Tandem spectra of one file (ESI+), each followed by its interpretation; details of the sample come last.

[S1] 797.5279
184.0234 (2), 339.3420 (4), 441.2860 (9, C24H41O7+), 459.2462 (100, C21H41NaO7P+), 460.3181 (4), 461.2410 (2), 523.6187 (8), 524.5895 (12), 537.6589 (3), 538.6129 (4), 551.4207 (4), 552.5573 (8), 663.5975 (10), 737.6343 (4), 779.5892 (25), 780.6470 (5)
Annotation: Best ion formula, uncertain: C42H79NaO10P+. RT 78.1 min.

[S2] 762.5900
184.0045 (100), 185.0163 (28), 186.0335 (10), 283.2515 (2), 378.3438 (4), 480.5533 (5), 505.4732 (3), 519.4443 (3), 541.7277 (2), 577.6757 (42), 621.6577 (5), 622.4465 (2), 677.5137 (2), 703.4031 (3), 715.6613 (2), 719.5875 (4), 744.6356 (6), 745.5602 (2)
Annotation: Best ion formula, uncertain: C44H81N3O5P+. This ion alone may not settle the call. RT 86.3 min.

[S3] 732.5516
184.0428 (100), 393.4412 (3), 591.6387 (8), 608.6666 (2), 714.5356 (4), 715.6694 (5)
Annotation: Best ion formula, uncertain: C40H79NO8P+. RT 81.1 min.

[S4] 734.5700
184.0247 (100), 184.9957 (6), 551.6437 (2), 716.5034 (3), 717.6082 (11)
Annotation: Tentative formulas, best first: C40H81NO8P+ (55% of fragment height). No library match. RT 83.8 min.

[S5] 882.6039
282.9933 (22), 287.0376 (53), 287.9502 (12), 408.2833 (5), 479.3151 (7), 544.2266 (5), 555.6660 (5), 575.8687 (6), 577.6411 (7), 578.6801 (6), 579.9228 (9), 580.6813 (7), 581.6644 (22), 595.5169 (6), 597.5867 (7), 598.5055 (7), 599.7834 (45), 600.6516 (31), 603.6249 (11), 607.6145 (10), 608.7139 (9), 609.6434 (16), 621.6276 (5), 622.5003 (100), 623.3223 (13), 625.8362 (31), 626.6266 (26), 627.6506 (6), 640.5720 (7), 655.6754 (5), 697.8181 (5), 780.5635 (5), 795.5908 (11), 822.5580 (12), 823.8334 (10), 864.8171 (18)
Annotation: Best ion formula, uncertain: C45H89NO13P+. This ion alone may not settle the call. RT 79.5 min.

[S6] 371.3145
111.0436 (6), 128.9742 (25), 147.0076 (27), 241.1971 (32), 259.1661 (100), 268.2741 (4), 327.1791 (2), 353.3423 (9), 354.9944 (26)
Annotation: The ion is C22H43O4+. A better scan would help confirm this. Some main peaks are unassigned, so the spectrum may be mixed. RT 82.5 min.

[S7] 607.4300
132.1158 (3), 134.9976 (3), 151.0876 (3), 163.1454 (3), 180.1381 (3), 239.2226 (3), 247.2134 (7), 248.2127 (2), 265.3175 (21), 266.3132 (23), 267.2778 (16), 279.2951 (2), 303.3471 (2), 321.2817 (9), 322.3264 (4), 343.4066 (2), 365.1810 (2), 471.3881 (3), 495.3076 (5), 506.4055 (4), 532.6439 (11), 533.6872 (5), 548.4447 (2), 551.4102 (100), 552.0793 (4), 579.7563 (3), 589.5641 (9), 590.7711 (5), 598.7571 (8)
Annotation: No formula scored well. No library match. RT 88.1 min.

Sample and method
Organism or sample type: Homo sapiens
Instrument: LTQ Orbitrap Velos
Preparation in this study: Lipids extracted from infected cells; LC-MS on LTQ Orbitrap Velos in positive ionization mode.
Strain: 2B4
Treatment: icSARS-CoV infection
Time: 72 h post-infection
Material: cells
Dose: MOI 5
Method: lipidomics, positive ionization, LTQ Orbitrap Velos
Title: Lipidomics charactarization of SARS infected 2B4 cells positive ionization
